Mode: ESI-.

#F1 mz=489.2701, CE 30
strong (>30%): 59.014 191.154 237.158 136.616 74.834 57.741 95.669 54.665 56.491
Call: Ion formula probably C24H41O10-. A better scan would help confirm this. Much of the strong signal is not assigned to this ion. The spectrum may be mixed. tR 520 s.

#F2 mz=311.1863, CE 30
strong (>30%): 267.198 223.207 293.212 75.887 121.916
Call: Ion formula C17H27O5-; adduct and structure open. The spectrum may be mixed. tR 520 s.

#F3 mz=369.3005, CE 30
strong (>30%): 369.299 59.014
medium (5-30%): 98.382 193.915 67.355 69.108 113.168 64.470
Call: Ion formula C22H41O4-; adduct and structure open. A better scan would help confirm this. The spectrum may be mixed. tR 520 s.

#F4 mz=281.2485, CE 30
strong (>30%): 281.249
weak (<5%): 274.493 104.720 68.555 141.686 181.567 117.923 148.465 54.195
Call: Ion formula probably C18H33O2-. A better scan would help confirm this. tR 520 s.

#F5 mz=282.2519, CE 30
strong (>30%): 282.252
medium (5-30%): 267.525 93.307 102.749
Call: Ion formula probably C18H33O2-. The selected precursor is its M+1 isotope peak. tR 520 s.

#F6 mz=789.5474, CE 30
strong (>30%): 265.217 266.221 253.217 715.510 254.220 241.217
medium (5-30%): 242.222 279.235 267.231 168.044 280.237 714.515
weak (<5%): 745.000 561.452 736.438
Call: Lipid PC 32:2 (C40H76NO8P, [M+CH3COO]-); chains and positions are not fixed. The selected precursor is its M+1 isotope peak. tR 521 s.

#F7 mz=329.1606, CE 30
strong (>30%): 59.014 [C2H3O2-] 329.161 [C16H25O7- precursor] 87.009 [C3H3O3-] 143.071 [C7H11O3-]
medium (5-30%): 168.152 288.014 184.158 146.826
Call: Ion formula probably C16H25O7-. A better scan would help confirm this. The spectrum may be mixed. tR 521 s.

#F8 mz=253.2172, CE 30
strong (>30%): 253.216 [C16H29O2- precursor] 209.155 [C13H21O2-]
medium (5-30%): 226.465 80.167 71.813
Call: Ion formula C16H29O2-; adduct and structure open. A better scan would help confirm this. The spectrum may be mixed. tR 521 s.

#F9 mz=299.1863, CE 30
strong (>30%): 299.187 [C16H27O5- precursor] 59.014 [C2H3O2-] 87.009 [C3H3O3-] 57.035 [C3H5O-] 53.024 217.004 187.198
Call: Ion formula probably C16H27O5-. A better scan would help confirm this. The spectrum may be mixed. tR 521 s.

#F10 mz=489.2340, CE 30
strong (>30%): 59.014 [C2H3O2-] 87.009 [C3H3O3-] 370.566
medium (5-30%): 139.474
Call: Ion formula probably C23H37O11-. This ion alone may not settle the call. The spectrum may be mixed. tR 521 s.

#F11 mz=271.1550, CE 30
strong (>30%): 271.155 [C14H23O5- precursor] 87.009 [C3H3O3-] 227.130 [C12H19O4-] 59.014 [C2H3O2-] 225.190 89.959 266.222
Call: Ion formula probably C14H23O5-. The spectrum may be mixed. tR 521 s.

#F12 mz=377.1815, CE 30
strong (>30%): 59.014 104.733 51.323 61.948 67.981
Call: Ion formula probably C17H29O9-. A better scan would help confirm this. Much of the strong signal is not assigned to this ion. The spectrum may be mixed. tR 521 s.

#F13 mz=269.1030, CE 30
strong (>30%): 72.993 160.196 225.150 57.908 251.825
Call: Ion formula probably C13H17O6-. The spectrum may be mixed. tR 521 s.

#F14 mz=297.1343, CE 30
strong (>30%): 59.014 [C2H3O2-] 279.192 121.029 [C7H5O2-] 248.179
Call: Ion formula probably C15H21O6-. The spectrum may be mixed. tR 521 s.

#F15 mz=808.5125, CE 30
strong (>30%): 301.217 [C20H29O2-] 269.248 [C17H33O2-]
medium (5-30%): 808.510 [C44H75NO10P- precursor] 257.228 [C19H29-] 524.300 [C24H47NO9P-] 302.221
weak (<5%): 198.017 203.181 270.253 776.486 301.262 269.286 301.172 223.171 506.289
Call: Probably PE 38:6, C43H74NO8P, as [M+HCOO]-. tR 522 s.

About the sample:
Source: Caenorhabditis elegans
MS platform: Thermo Orbitrap ID-X Tribrid
Sample metadata: time: day 1 adult; medium: NGM plates with OP50, 51 mM NaCl; method: negative mode lipidomics, C18; genotype: wild type; material: whole worms (day 1 adults); chromatography: Reversed phase; Thermo Accucore Vanquish C18+ UHPLC (100 x 2.1mm, 1.5um)
Project: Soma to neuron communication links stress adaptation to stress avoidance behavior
